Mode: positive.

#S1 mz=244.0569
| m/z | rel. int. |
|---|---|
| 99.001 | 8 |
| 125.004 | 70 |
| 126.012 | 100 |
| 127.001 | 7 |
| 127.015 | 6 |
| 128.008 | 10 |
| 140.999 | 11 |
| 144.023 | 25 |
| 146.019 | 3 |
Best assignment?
Ion formula probably C8H11N4O3S+. What was isolated is the M+1 isotope of that ion. RT = 0.5 min

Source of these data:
Organism: Homo sapiens
Acquired on: maXis
Material: plasma
Project: S aureus infection biomarkers
Repository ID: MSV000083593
